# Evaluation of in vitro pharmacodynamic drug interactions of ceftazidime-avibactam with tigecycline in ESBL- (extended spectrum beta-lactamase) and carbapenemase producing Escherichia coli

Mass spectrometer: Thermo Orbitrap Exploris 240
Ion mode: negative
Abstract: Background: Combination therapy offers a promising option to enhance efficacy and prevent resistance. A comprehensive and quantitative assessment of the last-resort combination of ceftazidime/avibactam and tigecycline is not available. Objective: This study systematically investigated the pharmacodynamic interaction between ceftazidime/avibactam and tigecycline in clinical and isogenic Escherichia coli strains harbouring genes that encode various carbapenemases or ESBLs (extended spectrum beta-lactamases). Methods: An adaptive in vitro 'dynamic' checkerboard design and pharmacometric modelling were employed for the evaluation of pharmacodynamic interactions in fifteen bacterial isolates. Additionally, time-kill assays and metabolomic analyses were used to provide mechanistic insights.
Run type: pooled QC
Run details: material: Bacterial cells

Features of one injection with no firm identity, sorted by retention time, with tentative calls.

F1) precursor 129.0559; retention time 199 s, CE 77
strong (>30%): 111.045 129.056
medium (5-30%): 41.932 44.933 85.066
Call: Ion C6H9O3-, likely [M-H]- of C6H10O3; structure open.
Candidates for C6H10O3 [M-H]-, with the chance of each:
6-Oxohexanoic acid, O=CCCCCC(=O)O 0.37
2-methyl-3-oxopentanoic acid, CCC(=O)C(C)C(=O)O 0.14
2-(hydroxymethyl)pentanedial, O=CCCC(C=O)CO 0.09
none of these 0.40
Assigned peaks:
85.066 = C5H9O-
111.045 = C6H7O2-
129.056 = precursor

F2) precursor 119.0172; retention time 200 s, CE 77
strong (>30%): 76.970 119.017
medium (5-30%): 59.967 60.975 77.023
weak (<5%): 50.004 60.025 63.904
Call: Best ion formula, uncertain: C4H7O2S-.
Assigned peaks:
60.975 = CHOS-
76.970 = CHO2S-
119.017 = precursor

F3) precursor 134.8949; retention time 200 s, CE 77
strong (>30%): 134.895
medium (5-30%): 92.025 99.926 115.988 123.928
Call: Likely inorganic or metal-containing ion. The spectrum may be mixed.

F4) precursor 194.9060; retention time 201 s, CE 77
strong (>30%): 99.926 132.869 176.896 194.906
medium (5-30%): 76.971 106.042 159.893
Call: Likely inorganic or metal-containing ion.

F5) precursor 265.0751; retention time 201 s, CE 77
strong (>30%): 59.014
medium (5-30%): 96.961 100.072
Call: Best ion formula, uncertain: C10H17O6S-.
Assigned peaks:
59.014 = C2H3O2-
96.961 = HO4S-

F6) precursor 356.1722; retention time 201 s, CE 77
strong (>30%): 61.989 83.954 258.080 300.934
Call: Best ion formula, uncertain: C17H26NO7-. A better scan would help confirm this. Much of the strong signal is not assigned to this ion.

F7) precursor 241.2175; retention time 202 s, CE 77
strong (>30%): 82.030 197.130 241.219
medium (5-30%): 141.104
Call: Best ion formula, uncertain: C15H29O2-. Much of the strong signal is not assigned to this ion. The spectrum may be mixed.

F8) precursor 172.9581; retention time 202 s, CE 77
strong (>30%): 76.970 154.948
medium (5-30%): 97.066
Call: Ion formula C2H5O5S2-; adduct and structure open. A better scan would help confirm this.
Assigned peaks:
76.970 = CHO2S-
154.948 = C2H3O4S2-

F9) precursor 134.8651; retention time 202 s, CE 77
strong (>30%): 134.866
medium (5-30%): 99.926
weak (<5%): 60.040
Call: Likely inorganic or metal-containing ion. A better scan would help confirm this. The spectrum may be mixed.

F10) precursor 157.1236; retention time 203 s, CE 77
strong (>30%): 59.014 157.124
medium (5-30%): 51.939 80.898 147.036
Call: Ion C9H17O2-, likely [M-H]- of C9H18O2; structure open. The spectrum may be mixed.
Candidates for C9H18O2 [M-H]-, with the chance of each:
Heptyl acetate, CCCCCCCOC(C)=O 0.28
none of these 0.72
Assigned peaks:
59.014 = C2H3O2-
157.124 = precursor

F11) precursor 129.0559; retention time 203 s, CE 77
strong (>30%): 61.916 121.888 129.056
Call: Ion formula C6H9O3-; adduct and structure open. A better scan would help confirm this.

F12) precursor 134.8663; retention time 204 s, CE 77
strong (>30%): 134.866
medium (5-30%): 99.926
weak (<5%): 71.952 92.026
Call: Likely inorganic or metal-containing ion. A better scan would help confirm this. The spectrum may be mixed.

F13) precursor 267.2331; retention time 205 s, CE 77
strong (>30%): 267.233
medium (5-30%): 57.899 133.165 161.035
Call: Best ion formula, uncertain: C17H31O2-.

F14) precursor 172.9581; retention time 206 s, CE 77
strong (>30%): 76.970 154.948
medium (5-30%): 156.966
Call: Ion formula C2H5O5S2-; adduct and structure open. A better scan would help confirm this.
Assigned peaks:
76.970 = CHO2S-
154.948 = C2H3O4S2-

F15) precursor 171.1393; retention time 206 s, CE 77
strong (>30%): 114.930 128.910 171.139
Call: Ion formula C10H19O2-; adduct and structure open. A better scan would help confirm this. The spectrum may be mixed.

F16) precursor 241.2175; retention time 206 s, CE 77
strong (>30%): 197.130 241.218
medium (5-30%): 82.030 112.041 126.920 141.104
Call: Best ion formula, uncertain: C15H29O2-. Much of the strong signal is not assigned to this ion. The spectrum may be mixed.

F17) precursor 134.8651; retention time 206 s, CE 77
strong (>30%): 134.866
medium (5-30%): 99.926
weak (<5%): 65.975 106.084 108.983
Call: Likely inorganic or metal-containing ion. The spectrum may be mixed.

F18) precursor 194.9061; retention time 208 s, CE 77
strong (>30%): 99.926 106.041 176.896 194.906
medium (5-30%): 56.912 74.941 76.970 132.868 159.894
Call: Likely inorganic or metal-containing ion.

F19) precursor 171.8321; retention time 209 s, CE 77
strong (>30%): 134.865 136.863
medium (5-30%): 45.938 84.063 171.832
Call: Likely inorganic or metal-containing ion. A better scan would help confirm this.

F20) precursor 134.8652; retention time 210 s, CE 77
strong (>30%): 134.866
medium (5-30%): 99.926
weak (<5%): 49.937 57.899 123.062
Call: Likely inorganic or metal-containing ion. The spectrum may be mixed.

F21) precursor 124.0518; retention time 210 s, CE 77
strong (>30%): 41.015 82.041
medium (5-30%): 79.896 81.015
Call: Ion C5H6N3O-, likely [M-H]- of C5H7N3O; structure open. The spectrum may be mixed.
Assigned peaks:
82.041 = C3H4N3-

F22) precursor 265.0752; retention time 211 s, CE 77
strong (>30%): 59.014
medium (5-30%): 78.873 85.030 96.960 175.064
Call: Ion C10H17O6S-, likely [M-H]- of C10H18O6S; structure open. A better scan would help confirm this.
Assigned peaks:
59.014 = C2H3O2-
85.030 = C4H5O2-
96.960 = HO4S-

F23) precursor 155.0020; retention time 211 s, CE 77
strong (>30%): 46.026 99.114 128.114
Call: Best ion formula, uncertain: C3H7O5S-. A better scan would help confirm this. Much of the strong signal is not assigned to this ion.

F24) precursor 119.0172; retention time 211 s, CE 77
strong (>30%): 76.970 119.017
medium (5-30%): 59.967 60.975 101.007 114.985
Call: Best ion formula, uncertain: C4H7O2S-.
Assigned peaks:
60.975 = CHOS-
76.970 = CHO2S-
101.007 = C4H5OS-
119.017 = precursor

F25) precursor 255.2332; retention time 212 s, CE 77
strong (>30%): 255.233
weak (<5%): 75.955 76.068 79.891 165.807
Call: Ion formula C16H31O2-; adduct and structure open. Possibly formed in the source.

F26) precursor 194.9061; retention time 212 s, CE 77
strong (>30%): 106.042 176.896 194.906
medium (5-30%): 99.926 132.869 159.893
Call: Likely inorganic or metal-containing ion.

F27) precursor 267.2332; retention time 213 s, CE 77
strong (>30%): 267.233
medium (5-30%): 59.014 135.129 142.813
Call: Best ion formula, uncertain: C17H31O2-.

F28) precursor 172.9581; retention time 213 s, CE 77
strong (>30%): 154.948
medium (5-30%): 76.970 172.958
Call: Ion formula C2H5O5S2-; adduct and structure open. A better scan would help confirm this.
Assigned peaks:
76.970 = CHO2S-
154.948 = C2H3O4S2-
172.958 = precursor

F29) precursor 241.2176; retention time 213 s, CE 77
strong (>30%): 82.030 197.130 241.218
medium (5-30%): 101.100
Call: Ion formula C15H29O2-; adduct and structure open. Much of the strong signal is not assigned to this ion. The spectrum may be mixed.
